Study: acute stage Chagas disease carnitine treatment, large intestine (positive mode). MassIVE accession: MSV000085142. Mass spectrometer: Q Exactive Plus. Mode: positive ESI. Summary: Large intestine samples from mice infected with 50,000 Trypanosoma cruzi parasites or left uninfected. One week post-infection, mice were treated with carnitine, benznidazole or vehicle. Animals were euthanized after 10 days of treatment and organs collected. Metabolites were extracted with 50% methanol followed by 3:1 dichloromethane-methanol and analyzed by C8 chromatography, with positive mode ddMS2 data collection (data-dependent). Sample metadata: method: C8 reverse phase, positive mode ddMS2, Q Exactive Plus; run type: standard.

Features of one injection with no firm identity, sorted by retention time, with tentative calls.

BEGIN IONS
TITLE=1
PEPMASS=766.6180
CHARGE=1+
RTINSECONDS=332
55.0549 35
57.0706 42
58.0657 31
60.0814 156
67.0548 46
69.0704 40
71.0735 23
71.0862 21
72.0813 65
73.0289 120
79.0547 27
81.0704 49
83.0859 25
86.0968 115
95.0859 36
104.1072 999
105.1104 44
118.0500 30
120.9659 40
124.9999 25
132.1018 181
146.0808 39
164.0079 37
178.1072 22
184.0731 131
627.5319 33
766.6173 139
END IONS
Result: Assigned ions: 132.1018 C6H14NO2+, 104.1072 C5H14NO+, 73.0289 C3H5O2+, 60.0814 C3H10N+. C45H84NO8+; most likely C45H83NO8 as [M+H]+. No structure assigned. Estimated probability 0.84.

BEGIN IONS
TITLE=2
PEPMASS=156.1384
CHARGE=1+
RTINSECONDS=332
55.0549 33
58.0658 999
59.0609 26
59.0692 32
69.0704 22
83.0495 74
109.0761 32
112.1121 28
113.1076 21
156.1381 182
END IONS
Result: Fragment formulas: 83.0495 C5H7O+, 58.0658 C3H8N+. [M+H]+ of C9H17NO, probably Triacetonamine, CC1(C)CC(=O)CC(C)(C)N1. Estimated probability 0.83.
Structure candidates for C9H17NO [M+H]+, most likely first: Triacetonamine, CC1(C)CC(=O)CC(C)(C)N1: 83%; something else: 17%

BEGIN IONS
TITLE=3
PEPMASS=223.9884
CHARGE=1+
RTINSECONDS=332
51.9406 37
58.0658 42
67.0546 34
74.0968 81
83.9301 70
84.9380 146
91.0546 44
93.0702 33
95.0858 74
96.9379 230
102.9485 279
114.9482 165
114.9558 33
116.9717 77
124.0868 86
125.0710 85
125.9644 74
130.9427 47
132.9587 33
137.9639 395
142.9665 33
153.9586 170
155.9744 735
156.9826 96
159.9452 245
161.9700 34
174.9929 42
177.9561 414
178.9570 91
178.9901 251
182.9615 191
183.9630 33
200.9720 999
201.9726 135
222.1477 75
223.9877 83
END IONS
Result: Reads as inorganic or metal-containing ion. Estimated probability 0.80.

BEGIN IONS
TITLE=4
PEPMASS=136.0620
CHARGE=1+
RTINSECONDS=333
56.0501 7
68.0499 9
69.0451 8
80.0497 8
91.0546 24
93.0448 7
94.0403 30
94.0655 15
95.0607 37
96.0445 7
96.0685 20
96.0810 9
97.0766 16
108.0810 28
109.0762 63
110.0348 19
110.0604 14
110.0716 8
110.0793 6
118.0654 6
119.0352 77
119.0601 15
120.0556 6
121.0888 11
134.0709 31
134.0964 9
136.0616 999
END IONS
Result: Losses from the precursor: NH3 to 119.0352. Peaks explained: 119.0352 C5H3N4+, 94.0403 C4H4N3+, 69.0451 C3H5N2+. Ion formula C5H6N5+; adduct and structure open.

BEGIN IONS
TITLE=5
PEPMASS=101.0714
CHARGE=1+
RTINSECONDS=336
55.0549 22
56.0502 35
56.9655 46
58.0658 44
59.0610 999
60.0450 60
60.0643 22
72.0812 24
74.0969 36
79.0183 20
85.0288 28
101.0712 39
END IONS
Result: Losses from the precursor: C2H2O to 59.0610. Fragments: 60.0450 C2H6NO+, 59.0610 C2H7N2+, 58.0658 C3H8N+. C4H9N2O+; most likely C4H8N2O as [M+H]+. No structure assigned. Estimated probability 0.90.
Structure candidates for C4H8N2O [M+H]+, most likely first: CC(=O)N(C)C=N (in silico): 20%; something else: 80%

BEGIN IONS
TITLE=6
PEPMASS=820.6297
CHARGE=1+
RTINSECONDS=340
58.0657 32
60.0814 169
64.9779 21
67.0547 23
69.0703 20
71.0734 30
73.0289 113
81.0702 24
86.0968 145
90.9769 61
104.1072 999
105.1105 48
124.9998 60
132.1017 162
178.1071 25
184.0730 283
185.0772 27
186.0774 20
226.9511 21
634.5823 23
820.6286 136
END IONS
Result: Low-mass fragments fit 104.1072 C5H14NO+, 86.0968 C5H12N+, 60.0814 C3H10N+. Commonly read as 104.1072 (choline), though other structures fit.

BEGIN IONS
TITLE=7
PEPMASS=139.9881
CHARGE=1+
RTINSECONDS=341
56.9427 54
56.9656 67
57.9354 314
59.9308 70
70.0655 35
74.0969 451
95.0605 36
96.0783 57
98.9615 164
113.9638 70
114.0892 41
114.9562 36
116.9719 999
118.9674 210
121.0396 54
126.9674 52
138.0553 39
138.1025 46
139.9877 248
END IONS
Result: Reads as inorganic or metal-containing ion. Estimated probability 0.80.

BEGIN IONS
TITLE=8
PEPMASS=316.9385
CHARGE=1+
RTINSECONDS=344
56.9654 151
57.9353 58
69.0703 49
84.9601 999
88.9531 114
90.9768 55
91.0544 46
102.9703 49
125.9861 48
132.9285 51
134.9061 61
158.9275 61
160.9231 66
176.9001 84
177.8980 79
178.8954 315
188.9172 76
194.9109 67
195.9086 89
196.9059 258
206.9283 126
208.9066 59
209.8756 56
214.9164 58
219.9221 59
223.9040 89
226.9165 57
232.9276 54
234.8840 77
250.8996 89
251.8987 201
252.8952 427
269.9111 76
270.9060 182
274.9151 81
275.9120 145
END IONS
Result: Reads as inorganic or metal-containing ion. Estimated probability 0.80.

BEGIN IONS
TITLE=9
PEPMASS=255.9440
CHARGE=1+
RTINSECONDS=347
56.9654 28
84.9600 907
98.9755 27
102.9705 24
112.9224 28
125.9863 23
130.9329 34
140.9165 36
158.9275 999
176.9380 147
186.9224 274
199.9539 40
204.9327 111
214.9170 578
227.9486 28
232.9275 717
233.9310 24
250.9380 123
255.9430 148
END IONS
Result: Reads as inorganic or metal-containing ion. Estimated probability 0.80.

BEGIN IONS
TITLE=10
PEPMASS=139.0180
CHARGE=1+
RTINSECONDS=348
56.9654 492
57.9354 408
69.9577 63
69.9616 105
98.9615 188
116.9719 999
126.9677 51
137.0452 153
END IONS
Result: Reads as inorganic or metal-containing ion. Estimated probability 0.80.

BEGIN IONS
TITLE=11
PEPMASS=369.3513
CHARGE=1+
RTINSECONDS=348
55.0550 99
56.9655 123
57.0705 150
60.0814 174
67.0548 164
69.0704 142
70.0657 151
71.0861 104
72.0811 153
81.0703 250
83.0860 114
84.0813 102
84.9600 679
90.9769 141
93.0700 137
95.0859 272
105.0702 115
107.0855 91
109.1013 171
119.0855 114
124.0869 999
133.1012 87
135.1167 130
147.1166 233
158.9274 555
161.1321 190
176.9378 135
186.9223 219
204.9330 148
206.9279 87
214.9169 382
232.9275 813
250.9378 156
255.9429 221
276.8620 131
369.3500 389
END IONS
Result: Low-mass fragments fit 124.0869 C6H10N3+, 95.0859 C7H11+, 81.0703 C6H9+.

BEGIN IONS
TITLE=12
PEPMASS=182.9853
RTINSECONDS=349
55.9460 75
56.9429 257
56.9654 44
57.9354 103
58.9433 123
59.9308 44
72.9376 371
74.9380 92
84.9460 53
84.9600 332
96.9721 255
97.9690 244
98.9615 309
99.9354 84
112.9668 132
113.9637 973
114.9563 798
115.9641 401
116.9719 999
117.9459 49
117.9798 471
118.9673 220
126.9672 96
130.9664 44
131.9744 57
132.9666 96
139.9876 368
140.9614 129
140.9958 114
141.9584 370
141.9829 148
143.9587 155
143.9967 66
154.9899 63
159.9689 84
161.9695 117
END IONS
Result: Reads as inorganic or metal-containing ion. Estimated probability 0.80.

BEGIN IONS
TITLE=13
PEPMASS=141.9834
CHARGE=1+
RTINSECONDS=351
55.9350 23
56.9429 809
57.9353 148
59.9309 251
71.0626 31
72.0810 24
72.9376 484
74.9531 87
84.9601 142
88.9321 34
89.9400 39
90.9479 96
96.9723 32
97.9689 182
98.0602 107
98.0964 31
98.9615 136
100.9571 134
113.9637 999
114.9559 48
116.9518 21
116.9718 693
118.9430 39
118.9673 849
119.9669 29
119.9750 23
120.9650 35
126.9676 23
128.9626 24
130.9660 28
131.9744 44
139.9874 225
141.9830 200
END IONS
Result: Reads as inorganic or metal-containing ion. Estimated probability 0.80.

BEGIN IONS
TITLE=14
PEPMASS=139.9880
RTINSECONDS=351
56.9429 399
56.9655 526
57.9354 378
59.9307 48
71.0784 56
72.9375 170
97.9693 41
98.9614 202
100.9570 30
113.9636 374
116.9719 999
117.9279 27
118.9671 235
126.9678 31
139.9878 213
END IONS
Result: Reads as inorganic or metal-containing ion. Estimated probability 0.80.

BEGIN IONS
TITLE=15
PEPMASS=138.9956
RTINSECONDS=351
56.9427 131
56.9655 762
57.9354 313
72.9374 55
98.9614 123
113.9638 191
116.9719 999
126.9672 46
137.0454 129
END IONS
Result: Reads as inorganic or metal-containing ion. Estimated probability 0.80.

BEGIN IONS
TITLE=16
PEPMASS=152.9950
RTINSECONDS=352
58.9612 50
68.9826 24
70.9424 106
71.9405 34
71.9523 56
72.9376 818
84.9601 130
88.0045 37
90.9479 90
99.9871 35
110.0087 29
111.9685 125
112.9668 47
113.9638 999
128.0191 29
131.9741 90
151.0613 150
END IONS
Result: Reads as inorganic or metal-containing ion. Estimated probability 0.80.
